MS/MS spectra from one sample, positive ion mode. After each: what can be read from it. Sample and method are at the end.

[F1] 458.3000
70.0655 / 49 C4H8N+,
72.0812 / 33 C4H10N+,
84.0446 / 6 C4H6NO+,
84.0810 / 6 C5H10N+,
86.0966 / 100 C5H12N+,
110.0715 / 8 C5H8N3+,
116.0707 / 8 C5H10NO2+,
120.0809 / 14 C8H10N+,
169.1340 / 6 C9H17N2O+,
183.1131 / 9 C9H15N2O2+,
185.1651 / 11 C10H21N2O+,
197.1286 / 6 C10H17N2O2+,
200.1396 / 30 C9H18N3O2+,
201.1238 / 6 C9H17N2O3+,
215.1392 / 6 C10H19N2O3+,
228.1347 / 18 C10H18N3O3+,
229.1552 / 19 C11H21N2O3+,
231.1709 / 7 C11H23N2O3+
C21H40N5O6+; most likely C21H39N5O6 as [M+H]+. No structure assigned. tR 175 s.

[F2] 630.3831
70.0655 / 11 C4H8N+,
86.0966 / 100 C5H12N+,
154.1591 / 6 C10H20N+,
171.1130 / 14 C8H15N2O2+,
173.1286 / 6 C8H17N2O2+,
199.1806 / 9 C11H23N2O+,
202.0825 / 7 C7H12N3O4+,
227.1757 / 7 C12H23N2O2+,
228.1344 / 7 C10H18N3O3+,
269.1610 / 11,
287.1715 / 9 C12H23N4O4+,
296.1967 / 5 C15H26N3O3+,
297.1557 / 30,
315.1662 / 20,
382.2453 / 7,
400.2563 / 12,
410.2404 / 13,
428.2512 / 14 C19H34N5O6+
C28H52N7O9+; most likely C28H51N7O9 as [M+H]+. No structure assigned. A better scan would help confirm this. tR 177 s.

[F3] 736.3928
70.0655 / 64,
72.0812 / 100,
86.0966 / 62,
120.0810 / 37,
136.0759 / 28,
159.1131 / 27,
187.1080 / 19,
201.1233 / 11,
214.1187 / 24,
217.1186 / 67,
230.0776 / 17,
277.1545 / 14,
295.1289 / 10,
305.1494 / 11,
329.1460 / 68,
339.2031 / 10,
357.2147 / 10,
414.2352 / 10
By mass alone: 159.1131 C7H15N2O2+, 136.0759 C8H10NO+, 120.0810 C8H10N+, 86.0966 C5H12N+, 72.0812 C4H10N+, 70.0655 C4H8N+. Commonly read as 136.0759 (tyrosine immonium), 120.0810 (phenylalanine immonium), 86.0966 (leucine or isoleucine immonium), though other structures fit. tR 175 s.

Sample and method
Source: Mus musculus
Instrument: Q Exactive
Study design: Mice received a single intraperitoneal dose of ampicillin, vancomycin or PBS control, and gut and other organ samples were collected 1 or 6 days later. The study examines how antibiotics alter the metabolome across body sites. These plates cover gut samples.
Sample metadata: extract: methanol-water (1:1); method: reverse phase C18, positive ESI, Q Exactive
Study: ABX 3D Mouse Plates 1-16
Keywords: 3DMouse
